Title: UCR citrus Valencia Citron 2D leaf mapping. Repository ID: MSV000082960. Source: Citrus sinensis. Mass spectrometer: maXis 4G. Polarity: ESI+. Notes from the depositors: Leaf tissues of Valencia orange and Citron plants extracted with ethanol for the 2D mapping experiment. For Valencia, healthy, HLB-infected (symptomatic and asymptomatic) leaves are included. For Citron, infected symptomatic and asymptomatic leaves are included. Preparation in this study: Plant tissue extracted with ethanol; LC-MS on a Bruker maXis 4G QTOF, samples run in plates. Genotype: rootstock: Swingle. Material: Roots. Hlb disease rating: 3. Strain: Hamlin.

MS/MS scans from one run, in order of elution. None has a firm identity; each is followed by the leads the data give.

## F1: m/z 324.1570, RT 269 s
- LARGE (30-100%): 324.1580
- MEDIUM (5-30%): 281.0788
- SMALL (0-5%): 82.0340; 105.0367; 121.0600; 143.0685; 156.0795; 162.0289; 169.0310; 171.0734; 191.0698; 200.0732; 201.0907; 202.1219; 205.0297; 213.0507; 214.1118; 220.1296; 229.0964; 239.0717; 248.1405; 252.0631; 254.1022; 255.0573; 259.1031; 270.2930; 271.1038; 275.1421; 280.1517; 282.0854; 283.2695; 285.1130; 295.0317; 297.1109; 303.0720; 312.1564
The ion is C18H23NNaO3+. Another ion of the same compound would help confirm this.

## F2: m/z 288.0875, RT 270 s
- LARGE (30-100%): 273.0636 [C14H11NO5+•]; 288.0866 [precursor]
- MEDIUM (5-30%): 230.0475; 245.0675; 274.0689
- SMALL (0-5%): 172.0805; 175.0412; 184.0361; 195.0998; 198.0004; 199.0483; 200.0657; 201.0434; 202.0435; 203.0731; 212.0306; 213.0654; 214.8903; 215.1113; 216.0618; 217.0792; 218.7666; 223.0467; 227.0597; 228.0639; 229.1422; 237.0557; 238.1637; 242.9292; 264.1057; 264.9070; 268.1719; 273.2266; 275.0825; 286.0805; 286.1821
Ion C15H14NO5+, likely [M+H]+ of C15H13NO5; structure open. A better scan would help confirm this. Confidence 0.75.
Candidates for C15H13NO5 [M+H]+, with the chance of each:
9-amino-6,7,8-trihydroxy-3-methoxy-4-methylphenalen-1-one, COC1=CC(=O)c2c(N)c(O)c(O)c3c(O)cc(C)c1c23 0.12
not listed 0.88

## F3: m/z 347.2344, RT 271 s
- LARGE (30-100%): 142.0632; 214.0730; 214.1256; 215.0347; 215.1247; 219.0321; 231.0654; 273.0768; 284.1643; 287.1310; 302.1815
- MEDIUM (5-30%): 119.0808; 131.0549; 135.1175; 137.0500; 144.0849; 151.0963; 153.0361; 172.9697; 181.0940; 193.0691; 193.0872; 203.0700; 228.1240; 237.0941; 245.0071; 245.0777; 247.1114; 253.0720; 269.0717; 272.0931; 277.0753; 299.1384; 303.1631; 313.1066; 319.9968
Ion formula probably C20H31N2O3+. A better scan would help confirm this. Some main peaks are unassigned, so the spectrum may be mixed.
